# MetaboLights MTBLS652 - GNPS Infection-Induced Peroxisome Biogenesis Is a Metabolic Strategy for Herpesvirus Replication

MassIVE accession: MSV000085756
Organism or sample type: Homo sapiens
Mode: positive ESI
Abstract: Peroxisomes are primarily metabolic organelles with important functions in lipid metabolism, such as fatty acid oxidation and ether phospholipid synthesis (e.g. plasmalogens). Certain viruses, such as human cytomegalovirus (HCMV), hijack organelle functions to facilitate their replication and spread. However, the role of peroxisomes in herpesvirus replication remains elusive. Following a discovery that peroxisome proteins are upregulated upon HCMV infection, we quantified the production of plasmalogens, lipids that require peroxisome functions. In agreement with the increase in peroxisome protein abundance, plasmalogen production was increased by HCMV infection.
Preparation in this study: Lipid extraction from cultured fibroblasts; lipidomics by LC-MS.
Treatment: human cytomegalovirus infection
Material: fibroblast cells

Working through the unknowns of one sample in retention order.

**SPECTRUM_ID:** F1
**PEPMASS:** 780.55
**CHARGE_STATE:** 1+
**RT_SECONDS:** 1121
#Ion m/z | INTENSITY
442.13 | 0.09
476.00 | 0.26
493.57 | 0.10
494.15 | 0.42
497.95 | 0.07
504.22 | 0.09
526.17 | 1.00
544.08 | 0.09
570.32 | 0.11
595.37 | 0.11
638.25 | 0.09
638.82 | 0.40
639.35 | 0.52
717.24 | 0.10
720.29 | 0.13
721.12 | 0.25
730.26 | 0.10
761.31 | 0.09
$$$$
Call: Tentative composition C44H79NO8P+.

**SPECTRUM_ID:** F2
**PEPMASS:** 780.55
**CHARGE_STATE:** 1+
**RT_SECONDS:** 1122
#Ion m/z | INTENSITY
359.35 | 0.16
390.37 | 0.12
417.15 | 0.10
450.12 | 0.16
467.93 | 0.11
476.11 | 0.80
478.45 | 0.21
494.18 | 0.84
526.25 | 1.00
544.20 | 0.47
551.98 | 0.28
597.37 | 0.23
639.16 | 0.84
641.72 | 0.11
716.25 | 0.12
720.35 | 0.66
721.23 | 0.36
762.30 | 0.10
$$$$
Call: Tentative composition C44H79NO8P+. This scan alone may not settle the call.

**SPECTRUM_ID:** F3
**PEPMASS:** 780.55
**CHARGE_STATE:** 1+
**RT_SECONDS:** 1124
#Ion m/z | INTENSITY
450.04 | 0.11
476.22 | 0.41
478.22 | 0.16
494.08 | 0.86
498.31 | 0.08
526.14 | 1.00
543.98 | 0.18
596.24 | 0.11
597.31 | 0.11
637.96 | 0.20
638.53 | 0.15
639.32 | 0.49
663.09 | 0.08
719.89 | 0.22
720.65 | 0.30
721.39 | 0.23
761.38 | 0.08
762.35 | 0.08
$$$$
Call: Tentative composition C44H79NO8P+. This scan alone may not settle the call.

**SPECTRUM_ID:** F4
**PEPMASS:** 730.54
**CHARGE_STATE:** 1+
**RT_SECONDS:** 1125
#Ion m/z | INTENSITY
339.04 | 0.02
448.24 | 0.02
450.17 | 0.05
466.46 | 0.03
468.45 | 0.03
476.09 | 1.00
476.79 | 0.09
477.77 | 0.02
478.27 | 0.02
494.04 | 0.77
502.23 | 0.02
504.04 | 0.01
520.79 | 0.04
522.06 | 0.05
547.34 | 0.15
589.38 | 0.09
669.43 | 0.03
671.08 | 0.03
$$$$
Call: Tentative composition C40H77NO8P+. This scan alone may not settle the call.

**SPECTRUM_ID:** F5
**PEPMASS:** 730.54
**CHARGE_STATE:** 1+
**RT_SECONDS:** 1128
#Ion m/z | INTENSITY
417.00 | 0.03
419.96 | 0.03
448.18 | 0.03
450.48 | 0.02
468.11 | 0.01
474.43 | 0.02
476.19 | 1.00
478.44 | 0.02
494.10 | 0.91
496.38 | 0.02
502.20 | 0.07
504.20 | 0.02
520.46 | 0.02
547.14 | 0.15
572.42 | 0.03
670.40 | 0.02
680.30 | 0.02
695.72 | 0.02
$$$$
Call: Tentative composition C40H77NO8P+. This scan alone may not settle the call.

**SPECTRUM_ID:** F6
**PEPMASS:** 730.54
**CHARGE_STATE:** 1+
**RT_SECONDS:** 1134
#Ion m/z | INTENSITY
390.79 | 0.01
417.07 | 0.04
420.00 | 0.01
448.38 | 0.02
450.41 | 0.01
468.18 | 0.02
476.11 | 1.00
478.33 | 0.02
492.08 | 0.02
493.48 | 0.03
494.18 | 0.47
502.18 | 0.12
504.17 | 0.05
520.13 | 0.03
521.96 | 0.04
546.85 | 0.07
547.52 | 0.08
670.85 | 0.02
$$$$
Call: Tentative composition C40H77NO8P+. This scan alone may not settle the call.

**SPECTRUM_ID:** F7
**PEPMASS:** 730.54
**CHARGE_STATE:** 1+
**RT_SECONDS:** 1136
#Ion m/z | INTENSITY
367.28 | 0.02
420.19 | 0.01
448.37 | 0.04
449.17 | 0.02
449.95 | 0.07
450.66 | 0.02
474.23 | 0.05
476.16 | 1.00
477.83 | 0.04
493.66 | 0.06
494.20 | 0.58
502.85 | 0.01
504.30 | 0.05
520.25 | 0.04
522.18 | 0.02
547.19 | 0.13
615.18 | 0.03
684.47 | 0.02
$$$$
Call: Tentative composition C40H77NO8P+. This scan alone may not settle the call.

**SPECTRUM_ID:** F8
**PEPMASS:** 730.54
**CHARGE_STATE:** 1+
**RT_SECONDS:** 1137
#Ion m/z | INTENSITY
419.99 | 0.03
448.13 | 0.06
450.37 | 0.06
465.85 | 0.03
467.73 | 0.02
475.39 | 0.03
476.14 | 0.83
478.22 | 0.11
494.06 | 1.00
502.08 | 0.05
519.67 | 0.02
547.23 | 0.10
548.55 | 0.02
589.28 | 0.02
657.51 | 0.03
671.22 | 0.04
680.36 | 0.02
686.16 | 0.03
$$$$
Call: Tentative composition C40H77NO8P+. This scan alone may not settle the call.

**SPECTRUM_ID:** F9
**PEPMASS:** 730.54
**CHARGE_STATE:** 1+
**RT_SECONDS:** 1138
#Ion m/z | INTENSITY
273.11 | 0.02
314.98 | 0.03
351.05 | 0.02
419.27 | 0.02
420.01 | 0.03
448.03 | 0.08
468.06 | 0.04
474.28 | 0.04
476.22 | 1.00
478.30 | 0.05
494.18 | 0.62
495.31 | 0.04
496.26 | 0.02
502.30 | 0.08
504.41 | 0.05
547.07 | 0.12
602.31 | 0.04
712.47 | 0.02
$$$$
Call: Tentative composition C40H77NO8P+. This scan alone may not settle the call.

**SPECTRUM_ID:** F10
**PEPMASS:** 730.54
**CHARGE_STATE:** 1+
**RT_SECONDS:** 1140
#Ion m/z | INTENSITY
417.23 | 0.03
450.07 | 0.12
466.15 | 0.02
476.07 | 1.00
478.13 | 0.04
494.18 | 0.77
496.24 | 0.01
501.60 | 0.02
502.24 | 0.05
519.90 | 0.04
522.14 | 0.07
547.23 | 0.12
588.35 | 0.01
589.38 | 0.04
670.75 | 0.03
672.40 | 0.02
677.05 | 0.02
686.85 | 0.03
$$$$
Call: Tentative composition C40H77NO8P+. This scan alone may not settle the call.

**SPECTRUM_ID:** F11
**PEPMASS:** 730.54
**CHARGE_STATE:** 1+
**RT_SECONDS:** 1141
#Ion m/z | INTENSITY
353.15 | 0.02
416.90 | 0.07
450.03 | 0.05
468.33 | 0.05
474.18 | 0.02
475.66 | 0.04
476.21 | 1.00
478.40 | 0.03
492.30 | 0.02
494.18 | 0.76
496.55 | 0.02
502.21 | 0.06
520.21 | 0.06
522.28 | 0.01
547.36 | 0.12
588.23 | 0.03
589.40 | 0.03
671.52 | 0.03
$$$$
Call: Tentative composition C40H77NO8P+. This scan alone may not settle the call.

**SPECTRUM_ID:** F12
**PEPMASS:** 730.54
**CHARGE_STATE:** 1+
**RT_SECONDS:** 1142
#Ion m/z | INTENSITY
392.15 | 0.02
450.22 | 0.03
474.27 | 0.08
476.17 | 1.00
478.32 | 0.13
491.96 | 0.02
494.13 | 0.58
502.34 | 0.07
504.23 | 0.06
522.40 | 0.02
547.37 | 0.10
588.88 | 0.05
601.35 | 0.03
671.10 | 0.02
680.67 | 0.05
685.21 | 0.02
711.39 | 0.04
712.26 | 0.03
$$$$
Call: Tentative composition C40H77NO8P+. This scan alone may not settle the call.

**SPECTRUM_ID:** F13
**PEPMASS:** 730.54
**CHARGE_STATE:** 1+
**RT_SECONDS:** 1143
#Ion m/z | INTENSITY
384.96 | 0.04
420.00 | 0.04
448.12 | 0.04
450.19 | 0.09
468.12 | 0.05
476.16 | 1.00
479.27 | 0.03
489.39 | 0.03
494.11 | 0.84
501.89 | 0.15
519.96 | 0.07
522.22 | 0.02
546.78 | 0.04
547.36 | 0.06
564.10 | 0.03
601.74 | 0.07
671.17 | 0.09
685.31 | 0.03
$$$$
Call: Tentative composition C40H77NO8P+. This scan alone may not settle the call.

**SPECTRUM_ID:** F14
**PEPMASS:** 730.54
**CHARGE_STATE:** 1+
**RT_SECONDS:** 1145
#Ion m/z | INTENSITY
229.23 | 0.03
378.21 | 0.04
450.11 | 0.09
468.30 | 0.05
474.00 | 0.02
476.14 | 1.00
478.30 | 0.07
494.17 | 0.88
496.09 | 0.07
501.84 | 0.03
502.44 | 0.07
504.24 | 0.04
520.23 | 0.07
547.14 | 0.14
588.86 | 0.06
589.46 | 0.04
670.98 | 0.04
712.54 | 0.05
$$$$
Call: Tentative composition C40H77NO8P+. This scan alone may not settle the call.

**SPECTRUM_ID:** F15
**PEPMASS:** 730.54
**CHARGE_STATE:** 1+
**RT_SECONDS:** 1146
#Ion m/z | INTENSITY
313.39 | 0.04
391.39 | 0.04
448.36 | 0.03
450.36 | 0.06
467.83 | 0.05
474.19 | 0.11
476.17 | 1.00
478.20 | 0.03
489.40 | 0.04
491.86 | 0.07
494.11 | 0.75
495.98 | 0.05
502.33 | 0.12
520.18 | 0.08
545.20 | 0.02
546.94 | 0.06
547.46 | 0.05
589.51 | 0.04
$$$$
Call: Tentative composition C40H77NO8P+.
